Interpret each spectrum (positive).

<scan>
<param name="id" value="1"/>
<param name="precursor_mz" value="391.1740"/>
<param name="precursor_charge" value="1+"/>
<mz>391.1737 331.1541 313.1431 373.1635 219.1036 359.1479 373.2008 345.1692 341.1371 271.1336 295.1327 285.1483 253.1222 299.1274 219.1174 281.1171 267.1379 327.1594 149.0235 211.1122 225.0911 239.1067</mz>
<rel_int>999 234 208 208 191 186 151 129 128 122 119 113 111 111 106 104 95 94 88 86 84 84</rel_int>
<ann>"C21H27O7+ precursor" "C19H23O5+ loss of C2H4O2" "C19H21O4+ loss of C2H6O3" "" "" "" "" "" "" "C17H19O3+ loss of C4H8O4" "C19H19O3+ loss of C2H8O4" "C18H21O3+ loss of C3H6O4" "C17H17O2+ loss of C4H10O5" "" "" "C18H17O3+ loss of C3H10O4" "C18H19O2+ loss of C3H8O5" "C20H23O4+ loss of CH2O2 + H2O" "C8H5O3+" "C15H15O+ loss of C6H12O6" "C15H13O2+ loss of C6H14O5" "C16H15O2+ loss of C5H12O5"</ann>
</scan>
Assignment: Best ion formula, uncertain: C21H27O7+. Eluted at 7.8 min.
Chance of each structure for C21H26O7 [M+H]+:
  0.10 Salvinorin B, COC(=O)C1CC(O)C(=O)C2C1(C)CCC1C(=O)OC(c3ccoc3)CC12C
  0.90 not listed

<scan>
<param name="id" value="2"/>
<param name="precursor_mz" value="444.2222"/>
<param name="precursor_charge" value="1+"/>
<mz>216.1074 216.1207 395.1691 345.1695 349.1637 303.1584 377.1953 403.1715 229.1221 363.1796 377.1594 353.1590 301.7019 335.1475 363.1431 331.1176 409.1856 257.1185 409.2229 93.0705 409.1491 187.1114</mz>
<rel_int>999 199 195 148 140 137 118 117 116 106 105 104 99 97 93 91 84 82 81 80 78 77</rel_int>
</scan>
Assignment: Neutral losses: C3H9NO2 to 353.1590. Small ions: 93.0705 C7H9+. Eluted at 8.0 min.

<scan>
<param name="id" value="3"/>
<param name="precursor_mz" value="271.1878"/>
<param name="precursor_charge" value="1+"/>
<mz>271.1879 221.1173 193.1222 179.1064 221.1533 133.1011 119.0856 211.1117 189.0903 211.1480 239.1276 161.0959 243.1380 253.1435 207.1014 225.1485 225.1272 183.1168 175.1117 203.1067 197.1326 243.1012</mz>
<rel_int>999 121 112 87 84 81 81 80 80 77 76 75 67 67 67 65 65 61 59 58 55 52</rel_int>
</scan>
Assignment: Best ion formula, uncertain: C13H28NaO4+. Another ion of the same compound would help confirm this. Eluted at 7.8 min.

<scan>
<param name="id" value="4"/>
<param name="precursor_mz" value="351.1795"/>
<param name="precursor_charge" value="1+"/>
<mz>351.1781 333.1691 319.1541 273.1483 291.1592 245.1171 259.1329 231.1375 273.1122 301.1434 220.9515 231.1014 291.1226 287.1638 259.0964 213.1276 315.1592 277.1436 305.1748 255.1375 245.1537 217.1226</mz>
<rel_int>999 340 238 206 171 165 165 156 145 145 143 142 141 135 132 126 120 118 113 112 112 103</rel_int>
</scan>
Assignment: Neutral losses: H2O to 333.1691, CH4O to 319.1541, C2H4O2 to 291.1592, CH2O2 + H2O to 287.1638. Eluted at 7.8 min.

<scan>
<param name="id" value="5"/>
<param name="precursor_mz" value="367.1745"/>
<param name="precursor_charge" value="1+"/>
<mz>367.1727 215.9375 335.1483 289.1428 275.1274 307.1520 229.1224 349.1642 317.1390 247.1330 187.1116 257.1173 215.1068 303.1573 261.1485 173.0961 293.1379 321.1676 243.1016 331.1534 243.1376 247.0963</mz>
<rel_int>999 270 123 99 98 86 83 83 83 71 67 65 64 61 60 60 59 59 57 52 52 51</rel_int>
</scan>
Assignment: Neutral losses: H2O to 349.1642, CH4O to 335.1483, 2 H2O to 331.1534, C6H12O6 to 187.1116. Small ions: 173.0961 C12H13O+. Eluted at 7.8 min.

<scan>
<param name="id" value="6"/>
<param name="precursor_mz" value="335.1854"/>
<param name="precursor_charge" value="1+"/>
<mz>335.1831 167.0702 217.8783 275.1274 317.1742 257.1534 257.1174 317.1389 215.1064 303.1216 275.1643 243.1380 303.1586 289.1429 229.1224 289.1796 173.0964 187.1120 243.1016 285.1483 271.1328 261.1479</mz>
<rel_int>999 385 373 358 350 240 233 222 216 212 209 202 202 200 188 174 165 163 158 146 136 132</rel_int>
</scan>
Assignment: Neutral losses: CH2O2 to 289.1796, C2H4O2 to 275.1643. Eluted at 7.8 min.

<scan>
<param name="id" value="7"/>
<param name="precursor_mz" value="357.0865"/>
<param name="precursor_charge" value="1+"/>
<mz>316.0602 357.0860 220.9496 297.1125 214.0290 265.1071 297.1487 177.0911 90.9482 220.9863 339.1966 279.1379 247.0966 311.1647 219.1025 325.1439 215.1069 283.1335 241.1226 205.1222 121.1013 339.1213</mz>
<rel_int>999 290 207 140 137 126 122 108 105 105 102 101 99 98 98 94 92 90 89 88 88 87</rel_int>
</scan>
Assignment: Reads as calcium adduct ion (CaC11H24NO7Cl+). Eluted at 7.8 min.

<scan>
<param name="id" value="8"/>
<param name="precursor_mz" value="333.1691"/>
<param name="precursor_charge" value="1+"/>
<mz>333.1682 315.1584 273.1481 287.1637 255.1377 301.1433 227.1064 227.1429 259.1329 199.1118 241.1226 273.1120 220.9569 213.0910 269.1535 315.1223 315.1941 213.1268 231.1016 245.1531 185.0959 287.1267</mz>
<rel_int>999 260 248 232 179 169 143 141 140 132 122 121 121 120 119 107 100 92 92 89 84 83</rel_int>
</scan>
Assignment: Neutral losses: H2O to 315.1584, CH4O to 301.1433, CH2O2 to 287.1637, C2H4O2 to 273.1481. Eluted at 8.0 min.

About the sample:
Study organism: Synechococcus and Environmental
MS platform: Q-Exactive HF
Preparation in this study: DOM extracted on PPL solid phase; LC-MS/MS on Q-Exactive HF in positive mode, data-dependent MS2.
Method: Q-Exactive HF, positive mode, MS2
Title: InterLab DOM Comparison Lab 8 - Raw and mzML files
